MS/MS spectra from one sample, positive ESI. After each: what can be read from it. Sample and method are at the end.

{"spectrum_id": "S1", "precursor_mz": 542.4300, "z": "1+", "mzs": [55.0548, 57.0704, 69.0703, 81.0702, 83.0857, 85.1014, 89.0598, 95.0857, 97.1013, 107.0856, 109.1013, 111.1170, 125.0962, 125.1325, 127.1117, 133.0860, 177.1125, 327.2013], "intensities": [148, 202, 541, 168, 355, 110, 999, 173, 440, 136, 209, 427, 157, 180, 105, 719, 185, 497], "annotation": ["C4H7+", "C4H9+", "C5H9+", "C6H9+", "C6H11+", "C6H13+", "C4H9O2+", "C7H11+", "C7H13+", "C8H11+", "C8H13+", "C8H15+", "C8H13O+", "C9H17+", "C8H15O+", "C6H13O3+", "C8H17O4+", "C14H31O8+"]}
Interpretation: C27H60NO9+; most likely C27H56O9 as [M+NH4]+. No structure assigned. Confidence 0.95. It comes off at 221 s.
Ranked candidates for C27H56O9 [M+NH4]+: CCCCCCCCCCCC(O)COCCOCCOCCOCCOCCOCCOCCO (in silico) 0.09; CCCCCCCCCCCCOCOCCOCCOCCOCCOCCOCCOCCO 0.05; other 0.86

{"spectrum_id": "S2", "precursor_mz": 347.2192, "z": "1+", "mzs": [57.0704, 69.0702, 71.0859, 81.0702, 83.0858, 93.0701, 95.0856, 97.1014, 107.0856, 109.1013, 113.0961, 121.1013, 123.1170, 125.0962, 137.0963, 175.0965, 293.2110, 313.2366], "intensities": [472, 480, 372, 664, 432, 376, 999, 442, 426, 708, 389, 444, 438, 460, 394, 416, 696, 987], "annotation": ["C4H9+", "C5H9+", "C5H11+", "C6H9+", "C6H11+", "C7H9+", "C7H11+", "C7H13+", "C8H11+", "C8H13+", "C7H13O+", "C9H13+", "C9H15+", "C8H13O+", "C9H13O+", "C8H15O4+", "", ""]}
Interpretation: C19H32NaO4+; most likely C19H32O4 as [M+Na]+. No structure assigned. A better scan would help confirm this. Confidence 0.75. It comes off at 226 s.

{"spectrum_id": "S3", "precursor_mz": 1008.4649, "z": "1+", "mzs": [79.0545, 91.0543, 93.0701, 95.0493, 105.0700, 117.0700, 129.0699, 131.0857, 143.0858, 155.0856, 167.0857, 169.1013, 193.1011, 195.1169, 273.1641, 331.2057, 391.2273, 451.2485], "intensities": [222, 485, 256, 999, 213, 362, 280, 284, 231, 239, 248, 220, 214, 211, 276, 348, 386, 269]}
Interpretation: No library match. No formula scored well. By mass alone: 169.1013 C13H13+, 155.0856 C12H11+, 143.0858 C11H11+, 131.0857 C10H11+, 129.0699 C10H9+, 117.0700 C9H9+, 105.0700 C8H9+, 93.0701 C7H9+, 91.0543 C7H7+, 79.0545 C6H7+. It comes off at 225 s.

{"spectrum_id": "S4", "precursor_mz": 379.1155, "z": "1+", "mzs": [69.0703, 81.0702, 83.0856, 89.0599, 93.0700, 95.0857, 99.0442, 105.0333, 107.0855, 109.1013, 119.0857, 121.1011, 125.0962, 126.0551, 133.1013, 149.0599, 264.2682, 379.1156], "intensities": [121, 128, 90, 114, 90, 153, 137, 89, 131, 111, 91, 98, 88, 351, 98, 95, 125, 999], "annotation": ["C5H9+", "C6H9+", "C6H11+", "C4H9O2+", "C7H9+", "C7H11+", "C5H7O2+", "C7H5O+", "C8H11+", "C8H13+", "C9H11+", "C9H13+", "C8H13O+", "", "C10H13+", "C9H9O2+", "", "C20H20NaO6+ precursor"]}
Interpretation: C20H20NaO6+; most likely C20H20O6 as [M+Na]+. No structure assigned. Confidence 0.72. It comes off at 221 s.
Ranked candidates for C20H20O6 [M+Na]+: Pluviatilol, COc1cc(C2OCC3C(c4ccc5c(c4)OCO5)OCC23)ccc1O 0.14; other 0.86

{"spectrum_id": "S5", "precursor_mz": 367.2481, "z": "1+", "mzs": [71.0859, 81.0702, 99.0442, 99.0806, 107.0857, 113.0962, 141.0912, 149.0600, 151.1118, 152.9950, 162.9793, 163.0755, 177.1277, 180.9898, 185.1174, 275.2003, 293.2108, 367.2469], "intensities": [148, 125, 125, 103, 104, 269, 300, 503, 204, 215, 185, 186, 158, 999, 150, 326, 332, 402], "annotation": ["C5H11+", "C6H9+", "C5H7O2+", "C6H11O+", "C8H11+", "C7H13O+", "C8H13O2+", "C9H9O2+", "C10H15O+", "", "", "C10H11O2+", "C12H17O+", "", "C10H17O3+", "C18H27O2+ (loss of C3H8O3)", "C18H29O3+ (loss of C3H6O2)", "C21H35O5+ precursor"]}
Interpretation: C21H35O5+; most likely C21H34O5 as [M+H]+. No structure assigned. A better scan would help confirm this. Confidence 0.78. It comes off at 224 s.

{"spectrum_id": "S6", "precursor_mz": 437.1937, "z": "1+", "mzs": [57.0704, 67.0546, 69.0703, 71.0859, 81.0701, 83.0858, 85.1015, 89.0599, 95.0856, 97.1012, 98.9841, 109.1014, 111.1169, 133.0863, 155.0105, 303.1194, 421.2719, 437.1939], "intensities": [20, 10, 17, 15, 16, 15, 12, 18, 25, 16, 12, 18, 11, 10, 107, 15, 13, 999], "annotation": ["C4H9+", "C5H7+", "C5H9+", "C5H11+", "C6H9+", "C6H11+", "C6H13+", "", "C7H11+", "C7H13+", "", "C8H13+", "C8H15+", "", "", "C15H20NaO5+", "", "C24H30NaO6+ precursor"]}
Interpretation: Tentative composition C24H30NaO6+. Confidence 0.80. It comes off at 222 s.

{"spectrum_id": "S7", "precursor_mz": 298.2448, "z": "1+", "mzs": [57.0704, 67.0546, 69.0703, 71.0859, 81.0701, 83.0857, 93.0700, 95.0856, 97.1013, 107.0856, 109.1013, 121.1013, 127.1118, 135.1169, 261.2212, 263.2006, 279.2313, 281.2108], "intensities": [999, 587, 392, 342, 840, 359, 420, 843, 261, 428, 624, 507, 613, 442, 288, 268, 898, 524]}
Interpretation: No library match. No formula scored well. By mass alone: 97.1013 C7H13+, 95.0856 C7H11+, 93.0700 C7H9+, 83.0857 C6H11+, 81.0701 C6H9+, 71.0859 C5H11+, 69.0703 C5H9+, 67.0546 C5H7+, 57.0704 C4H9+. It comes off at 224 s.

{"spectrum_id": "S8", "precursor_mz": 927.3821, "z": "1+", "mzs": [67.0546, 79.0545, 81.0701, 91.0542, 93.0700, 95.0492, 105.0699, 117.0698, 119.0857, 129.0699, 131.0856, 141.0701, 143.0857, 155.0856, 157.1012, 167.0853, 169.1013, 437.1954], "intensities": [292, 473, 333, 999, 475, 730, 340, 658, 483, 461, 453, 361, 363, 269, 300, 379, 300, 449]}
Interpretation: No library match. No formula scored well. By mass alone: 169.1013 C13H13+, 157.1012 C12H13+, 155.0856 C12H11+, 143.0857 C11H11+, 141.0701 C11H9+, 131.0856 C10H11+, 129.0699 C10H9+, 119.0857 C9H11+, 117.0698 C9H9+, 105.0699 C8H9+, 93.0700 C7H9+, 91.0542 C7H7+, 81.0701 C6H9+, 79.0545 C6H7+, 67.0546 C5H7+. It comes off at 222 s.

{"spectrum_id": "S9", "precursor_mz": 586.4500, "z": "1+", "mzs": [55.0548, 57.0704, 69.0703, 71.0859, 81.0702, 83.0858, 89.0599, 95.0857, 97.1013, 107.0855, 109.1012, 111.1170, 125.0962, 125.1324, 133.0860, 177.1124, 227.1280, 371.2281], "intensities": [150, 209, 501, 112, 156, 323, 999, 141, 487, 105, 146, 397, 150, 142, 761, 235, 114, 361], "annotation": ["C4H7+", "C4H9+", "C5H9+", "C5H11+", "C6H9+", "C6H11+", "C4H9O2+", "C7H11+", "C7H13+", "C8H11+", "C8H13+", "C8H15+", "C8H13O+", "C9H17+", "C6H13O3+", "C8H17O4+", "C12H19O4+", "C16H35O9+"]}
Interpretation: Tentatively CCCCCCCCCCCOCCOCCOCCOCCOCCOCCOCCOCCOCCO or a related isomer (C29H60O10, [M+NH4]+). Confidence 0.52. It comes off at 222 s.
Ranked candidates for C29H60O10 [M+NH4]+: CCCCCCCCCCCC(O)COCCOCCOCCOCCOCCOCCOCCOCCO (in silico) 0.11; CCCCCCCCCCCOCCOCCOCCOCCOCCOCCOCCOCCOCCO 0.05; other 0.84

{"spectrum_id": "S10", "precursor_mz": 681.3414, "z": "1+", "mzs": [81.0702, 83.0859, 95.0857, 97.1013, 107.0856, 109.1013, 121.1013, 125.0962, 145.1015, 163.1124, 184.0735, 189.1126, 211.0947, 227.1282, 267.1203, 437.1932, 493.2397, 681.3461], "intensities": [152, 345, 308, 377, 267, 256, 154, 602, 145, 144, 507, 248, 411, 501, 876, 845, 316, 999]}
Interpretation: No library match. No formula scored well. By mass alone: 145.1015 C11H13+, 121.1013 C9H13+, 109.1013 C8H13+, 107.0856 C8H11+, 97.1013 C7H13+, 95.0857 C7H11+, 83.0859 C6H11+, 81.0702 C6H9+. It comes off at 221 s.

{"spectrum_id": "S11", "precursor_mz": 674.5066, "z": "1+", "mzs": [55.0548, 57.0340, 59.0497, 69.0703, 83.0857, 89.0598, 97.1013, 107.0856, 115.0754, 117.0911, 125.0962, 133.0860, 175.1331, 189.1122, 227.1281, 397.2235, 415.2329, 469.2432], "intensities": [49, 78, 999, 65, 77, 192, 179, 57, 56, 400, 199, 120, 127, 179, 388, 80, 73, 92], "annotation": ["C4H7+", "C3H5O+", "C3H7O+", "C5H9+", "C6H11+", "C4H9O2+ (piece *COC(C)CO)", "C7H13+", "C8H11+", "C6H11O2+", "C6H13O2+", "C8H13O+", "C6H13O3+", "C9H19O3+", "C9H17O4+", "C12H19O4+", "", "", ""]}
Interpretation: [M+NH4]+ of C33H68O12, probably PPG (11), CC(O)COC(C)COC(C)COC(C)COC(C)COC(C)COC(C)COC(C)COC(C)COC(C)COC(C)CO. Confidence 0.88. It comes off at 224 s.
Ranked candidates for C33H68O12 [M+NH4]+: PPG (11), CC(O)COC(C)COC(C)COC(C)COC(C)COC(C)COC(C)COC(C)COC(C)COC(C)COC(C)CO 0.88; other 0.12

{"spectrum_id": "S12", "precursor_mz": 343.2100, "z": "1+", "mzs": [60.0449, 67.0546, 71.0859, 81.0701, 93.0699, 95.0856, 97.1013, 99.0805, 105.0336, 109.1013, 121.1013, 125.0962, 137.0962, 155.1068, 163.0755, 189.1122, 227.1279, 308.2942], "intensities": [999, 290, 288, 174, 186, 504, 178, 307, 376, 506, 157, 288, 306, 331, 560, 427, 144, 321], "annotation": ["", "C5H7+", "C5H11+", "C6H9+", "C7H9+", "C7H11+", "C7H13+", "C6H11O+", "C7H5O+", "C8H13+", "C9H13+", "C8H13O+", "C9H13O+", "C9H15O2+", "C10H11O2+", "C9H17O4+", "C12H19O4+", ""]}
Interpretation: Tentative composition C18H31O6+. Confidence 0.53. It comes off at 223 s.

{"spectrum_id": "S13", "precursor_mz": 603.3375, "z": "1+", "mzs": [55.0548, 67.0546, 83.0858, 97.1013, 107.0856, 125.0962, 135.0805, 153.0912, 171.1017, 189.1123, 227.1281, 228.1314, 245.1381, 379.2119, 397.2225, 398.2258, 415.2331, 416.2363], "intensities": [110, 96, 152, 503, 148, 688, 75, 215, 157, 563, 999, 121, 112, 66, 331, 68, 378, 84], "annotation": ["C4H7+", "C5H7+", "C6H11+", "C7H13+", "C8H11+", "C8H13O+", "C9H11O+", "C9H13O2+", "C9H15O3+", "C9H17O4+", "C12H19O4+", "", "C12H21O5+", "C21H31O6+", "C21H33O7+", "", "C21H35O8+", ""]}
Interpretation: Tentative composition C30H51O12+. It comes off at 220 s.

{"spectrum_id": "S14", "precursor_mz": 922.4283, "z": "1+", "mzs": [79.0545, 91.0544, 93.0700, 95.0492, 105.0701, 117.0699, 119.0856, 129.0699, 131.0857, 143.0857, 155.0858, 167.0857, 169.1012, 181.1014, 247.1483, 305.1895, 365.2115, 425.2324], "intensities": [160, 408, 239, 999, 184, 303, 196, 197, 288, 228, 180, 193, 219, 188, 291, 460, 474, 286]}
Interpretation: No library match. No formula scored well. By mass alone: 169.1012 C13H13+, 155.0858 C12H11+, 143.0857 C11H11+, 131.0857 C10H11+, 129.0699 C10H9+, 119.0856 C9H11+, 117.0699 C9H9+, 105.0701 C8H9+, 93.0700 C7H9+, 91.0544 C7H7+, 79.0545 C6H7+. It comes off at 220 s.

{"spectrum_id": "S15", "precursor_mz": 407.2394, "z": "1+", "mzs": [57.0705, 69.0703, 81.0701, 83.0857, 89.0598, 95.0856, 97.1012, 99.0805, 109.1013, 123.1169, 133.0859, 155.0106, 179.1792, 195.1228, 197.1901, 367.1516, 391.3056, 407.2404], "intensities": [78, 78, 105, 98, 138, 163, 95, 80, 152, 93, 80, 83, 92, 114, 565, 71, 72, 999], "annotation": ["C4H9+", "C5H9+", "C6H9+", "C6H11+", "", "C7H11+", "C7H13+", "C6H11O+", "C8H13+", "C9H15+", "", "", "C13H23+", "C8H19O5+", "C13H25O+", "", "", "C21H36NaO6+ precursor"]}
Interpretation: Tentative composition C21H36NaO6+. Confidence 0.64. It comes off at 224 s.

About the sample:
Organism or sample type: Homo sapiens
Instrument: Q Exactive
Study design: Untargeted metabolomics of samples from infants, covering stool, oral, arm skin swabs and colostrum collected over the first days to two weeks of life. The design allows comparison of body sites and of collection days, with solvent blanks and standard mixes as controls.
Time: day 0
Material: feces
Method: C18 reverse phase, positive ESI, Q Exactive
Extract: ethanol-water (9:1)
Keywords: SEED, untargeted metabolomics, fecal
Accession: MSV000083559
